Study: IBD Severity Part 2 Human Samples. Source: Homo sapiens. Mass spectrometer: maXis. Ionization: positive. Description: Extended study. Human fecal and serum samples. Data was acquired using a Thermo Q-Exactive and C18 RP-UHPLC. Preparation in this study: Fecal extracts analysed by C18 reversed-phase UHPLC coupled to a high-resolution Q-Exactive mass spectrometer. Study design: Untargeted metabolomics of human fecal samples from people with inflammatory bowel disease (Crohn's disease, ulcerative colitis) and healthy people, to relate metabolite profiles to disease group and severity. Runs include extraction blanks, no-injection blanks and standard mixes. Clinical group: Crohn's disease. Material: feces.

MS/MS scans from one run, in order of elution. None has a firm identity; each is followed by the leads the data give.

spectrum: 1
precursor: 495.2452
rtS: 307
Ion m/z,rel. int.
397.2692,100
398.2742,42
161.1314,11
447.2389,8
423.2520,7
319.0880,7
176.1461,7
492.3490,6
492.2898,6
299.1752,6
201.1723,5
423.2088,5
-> Best ion formula, uncertain: C24H40NaO7S+. This scan alone may not settle the call.

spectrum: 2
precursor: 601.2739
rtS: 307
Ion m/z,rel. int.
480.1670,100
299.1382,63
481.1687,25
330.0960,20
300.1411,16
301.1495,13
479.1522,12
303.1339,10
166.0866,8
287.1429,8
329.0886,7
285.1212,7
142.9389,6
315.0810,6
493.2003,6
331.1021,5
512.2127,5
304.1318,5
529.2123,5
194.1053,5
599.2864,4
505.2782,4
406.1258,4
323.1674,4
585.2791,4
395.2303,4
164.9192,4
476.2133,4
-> Ion C33H37N4O7+, likely [M+H]+ of C33H36N4O7; structure open. This scan alone may not settle the call.

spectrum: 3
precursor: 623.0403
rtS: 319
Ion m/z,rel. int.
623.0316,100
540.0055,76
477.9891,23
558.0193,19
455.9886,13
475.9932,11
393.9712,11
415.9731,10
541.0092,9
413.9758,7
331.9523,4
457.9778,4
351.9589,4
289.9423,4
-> Reads as inorganic or metal-containing ion. This scan alone may not settle the call.

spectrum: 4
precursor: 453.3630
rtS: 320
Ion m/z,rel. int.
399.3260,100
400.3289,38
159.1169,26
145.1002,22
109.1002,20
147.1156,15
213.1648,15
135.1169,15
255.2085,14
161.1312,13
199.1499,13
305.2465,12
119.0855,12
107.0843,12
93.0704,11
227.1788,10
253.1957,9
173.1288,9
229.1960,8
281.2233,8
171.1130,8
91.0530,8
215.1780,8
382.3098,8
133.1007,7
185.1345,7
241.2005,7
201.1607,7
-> Neutral losses: 3 H2O to 399.3260. Ion C27H49O5+, likely [M+H]+ of C27H48O5; structure open. This scan alone may not settle the call.
Structure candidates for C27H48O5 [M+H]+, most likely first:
- 5b-Cholestane-3a,7a,12a,23R,25-pentol, CC(CC(O)CC(C)(C)O)C1CCC2C3C(O)CC4CC(O)CCC4(C)C3CC(O)C12C, p=0.29
- none of these, p=0.71

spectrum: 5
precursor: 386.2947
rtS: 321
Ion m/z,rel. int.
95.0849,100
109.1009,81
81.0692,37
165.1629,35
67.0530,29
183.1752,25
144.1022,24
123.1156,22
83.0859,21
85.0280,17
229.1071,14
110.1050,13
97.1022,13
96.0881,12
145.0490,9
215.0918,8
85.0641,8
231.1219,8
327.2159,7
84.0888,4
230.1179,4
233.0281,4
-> Ion C21H40NO5+, likely [M+H]+ of C21H39NO5; structure open.

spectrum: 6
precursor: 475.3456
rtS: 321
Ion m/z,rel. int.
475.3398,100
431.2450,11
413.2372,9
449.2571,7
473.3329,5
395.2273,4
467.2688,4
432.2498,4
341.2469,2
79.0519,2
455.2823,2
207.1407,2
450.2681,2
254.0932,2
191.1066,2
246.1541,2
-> Best ion formula, uncertain: C27H48NaO5+. Another ion of the same compound would help confirm this.

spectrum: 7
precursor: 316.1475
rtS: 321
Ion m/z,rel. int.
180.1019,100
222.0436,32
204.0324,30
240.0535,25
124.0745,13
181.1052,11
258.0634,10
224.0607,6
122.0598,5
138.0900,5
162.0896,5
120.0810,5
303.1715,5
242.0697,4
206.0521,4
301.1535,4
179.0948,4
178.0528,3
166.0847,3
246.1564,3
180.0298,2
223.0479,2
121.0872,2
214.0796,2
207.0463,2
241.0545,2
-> Likely calcium adduct ion: CaC13H26NO5+.

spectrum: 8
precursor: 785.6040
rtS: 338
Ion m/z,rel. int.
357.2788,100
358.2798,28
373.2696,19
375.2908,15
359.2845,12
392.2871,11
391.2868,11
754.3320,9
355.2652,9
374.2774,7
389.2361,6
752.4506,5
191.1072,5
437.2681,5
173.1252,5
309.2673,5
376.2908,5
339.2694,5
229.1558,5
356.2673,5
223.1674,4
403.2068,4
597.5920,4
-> Best ion formula, uncertain: C48H81O8+. This scan alone may not settle the call.
Structure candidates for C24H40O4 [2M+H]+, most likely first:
- Deoxycholic acid, CC(CCC(=O)O)C1CCC2C3CCC4CC(O)CCC4(C)C3CC(O)C12C, p=0.30
- ChenoDeoxyCholic acid, CC(CCC(=O)O)C1CCC2C3C(O)CC4CC(O)CCC4(C)C3CCC12C, p=0.09
- Hyodeoxycholic acid, CC(CCC(=O)O)C1CCC2C3CC(O)C4CC(O)CCC4(C)C3CCC12C, p=0.04
- CC(CCC(=O)O)C1CCC2C3CCC4CC(O)CCC4(C)C3C(O)CC12C, p=0.03
- none of these, p=0.54

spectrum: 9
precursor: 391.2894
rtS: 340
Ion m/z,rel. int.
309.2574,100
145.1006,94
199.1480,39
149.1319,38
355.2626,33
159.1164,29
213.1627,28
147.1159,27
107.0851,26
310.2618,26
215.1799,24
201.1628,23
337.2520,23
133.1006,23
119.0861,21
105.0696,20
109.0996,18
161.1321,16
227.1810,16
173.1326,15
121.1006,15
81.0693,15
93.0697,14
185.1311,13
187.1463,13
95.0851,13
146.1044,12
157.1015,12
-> Neutral losses: 2 H2O to 355.2626, 3 H2O to 337.2520. Tentatively 12-Ketolithocholic acid, CC(CCC(=O)O)C1CCC2C3CCC4CC(O)CCC4(C)C3CC(=O)C12C (C24H38O4, [M+H]+).
Structure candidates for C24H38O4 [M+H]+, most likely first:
- 12-Ketolithocholic acid, CC(CCC(=O)O)C1CCC2C3CCC4CC(O)CCC4(C)C3CC(=O)C12C, p=0.55
- CC(CC(O)C(=O)O)C1CCC2C3CCC4CCCCC4(C)C3CC(=O)C12C, p=0.05
- 7beta-Hydroxy-12-oxo-5beta-cholan-24-oic Acid, CC(CCC(=O)O)C1CCC2C3C(O)CC4CCCCC4(C)C3CC(=O)C12C, p=0.04
- none of these, p=0.36

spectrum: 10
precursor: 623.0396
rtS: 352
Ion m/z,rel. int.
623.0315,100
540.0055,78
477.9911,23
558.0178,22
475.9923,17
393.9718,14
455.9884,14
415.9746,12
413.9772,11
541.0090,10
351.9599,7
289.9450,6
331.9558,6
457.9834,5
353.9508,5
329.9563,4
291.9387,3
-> Reads as inorganic or metal-containing ion. This scan alone may not settle the call.

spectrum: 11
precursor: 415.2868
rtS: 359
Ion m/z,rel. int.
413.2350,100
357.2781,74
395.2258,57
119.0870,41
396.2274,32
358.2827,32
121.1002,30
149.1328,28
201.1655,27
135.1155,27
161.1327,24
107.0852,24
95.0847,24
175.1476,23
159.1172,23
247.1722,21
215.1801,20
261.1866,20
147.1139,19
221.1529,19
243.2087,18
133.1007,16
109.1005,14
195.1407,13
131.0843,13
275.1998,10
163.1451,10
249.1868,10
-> Composition C24H40NaO4+; not identified further. This scan alone may not settle the call.

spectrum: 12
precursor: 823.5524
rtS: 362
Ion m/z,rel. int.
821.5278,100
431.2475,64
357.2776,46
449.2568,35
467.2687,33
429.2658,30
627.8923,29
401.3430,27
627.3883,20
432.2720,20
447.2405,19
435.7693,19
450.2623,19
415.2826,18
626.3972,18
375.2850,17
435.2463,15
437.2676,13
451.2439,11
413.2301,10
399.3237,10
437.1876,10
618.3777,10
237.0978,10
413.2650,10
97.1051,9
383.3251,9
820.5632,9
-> Best ion formula, uncertain: C48H80KO8+. Another ion of the same compound would help confirm this.

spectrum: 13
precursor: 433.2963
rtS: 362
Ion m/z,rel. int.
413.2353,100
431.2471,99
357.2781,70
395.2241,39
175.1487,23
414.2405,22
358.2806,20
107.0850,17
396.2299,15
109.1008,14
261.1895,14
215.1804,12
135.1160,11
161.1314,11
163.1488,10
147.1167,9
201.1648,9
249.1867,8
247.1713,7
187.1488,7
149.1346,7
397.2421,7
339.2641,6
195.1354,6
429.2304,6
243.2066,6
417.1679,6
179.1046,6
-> Best ion formula, uncertain: C24H42NaO5+. Another ion of the same compound would help confirm this. Some main peaks are unassigned, so the spectrum may be mixed.

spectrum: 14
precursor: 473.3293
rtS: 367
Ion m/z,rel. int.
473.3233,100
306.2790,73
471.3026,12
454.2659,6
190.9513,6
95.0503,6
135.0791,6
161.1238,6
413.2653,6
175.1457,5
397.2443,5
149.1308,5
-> Best ion formula, uncertain: C27H46NaO5+. This scan alone may not settle the call.

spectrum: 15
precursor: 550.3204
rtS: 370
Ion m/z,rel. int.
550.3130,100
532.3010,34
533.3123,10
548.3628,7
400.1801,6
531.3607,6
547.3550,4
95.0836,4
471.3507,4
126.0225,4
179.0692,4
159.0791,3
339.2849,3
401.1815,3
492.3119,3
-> Neutral losses: H2O to 532.3010. Ion C31H45NNaO6+, likely [M+Na]+ of C31H45NO6; structure open. Class: Steroids and steroid derivatives. This scan alone may not settle the call.
Structure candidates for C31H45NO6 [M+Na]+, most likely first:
- CC(CCC(=O)Nc1ccc(O)c(C(=O)O)c1)C1CCC2C3CCC4CC(O)CCC4(C)C3CC(O)C12C (in silico), p=0.12
- CC(CCC(=O)Nc1ccc(O)c(C(=O)O)c1)C1CCC2C3C(O)CC4CC(O)CCC4(C)C3CCC12C, p=0.04
- none of these, p=0.84

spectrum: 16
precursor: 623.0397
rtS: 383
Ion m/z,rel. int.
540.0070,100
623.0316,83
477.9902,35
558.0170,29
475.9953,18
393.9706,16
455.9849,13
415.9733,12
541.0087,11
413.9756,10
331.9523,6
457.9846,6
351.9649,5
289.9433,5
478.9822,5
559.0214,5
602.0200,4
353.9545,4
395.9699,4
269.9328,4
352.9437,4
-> Reads as inorganic or metal-containing ion. This scan alone may not settle the call.

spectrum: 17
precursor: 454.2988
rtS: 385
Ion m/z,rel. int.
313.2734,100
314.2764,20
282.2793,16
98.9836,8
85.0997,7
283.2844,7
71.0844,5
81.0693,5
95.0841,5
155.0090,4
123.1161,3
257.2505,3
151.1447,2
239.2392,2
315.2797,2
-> Neutral losses: C2H8NO4P to 313.2734. Likely the lipid LPE 16:0 (C21H44NO7P, [M+H]+).

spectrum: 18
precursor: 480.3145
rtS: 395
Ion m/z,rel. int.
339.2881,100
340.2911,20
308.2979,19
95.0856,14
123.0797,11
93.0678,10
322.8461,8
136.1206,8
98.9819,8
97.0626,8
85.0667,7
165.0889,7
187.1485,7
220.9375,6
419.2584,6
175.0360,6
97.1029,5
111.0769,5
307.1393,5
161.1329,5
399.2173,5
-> Neutral losses: C2H8NO4P to 339.2881. Composition C23H47NO7P+; not identified further. This scan alone may not settle the call.

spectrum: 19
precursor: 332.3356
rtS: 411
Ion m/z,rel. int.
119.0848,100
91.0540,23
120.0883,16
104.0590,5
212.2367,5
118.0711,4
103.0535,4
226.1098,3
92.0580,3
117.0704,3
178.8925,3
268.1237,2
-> [M]+ of C23H42N; probably dodecyl-[(4-ethylphenyl)methyl]-dimethylazanium, CCCCCCCCCCCC[N+](C)(C)Cc1ccc(CC)cc1 or a near isomer. Class: Benzene and substituted derivatives.
Structure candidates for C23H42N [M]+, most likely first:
- dodecyl-[(4-ethylphenyl)methyl]-dimethylazanium, CCCCCCCCCCCC[N+](C)(C)Cc1ccc(CC)cc1, p=0.70
- none of these, p=0.30
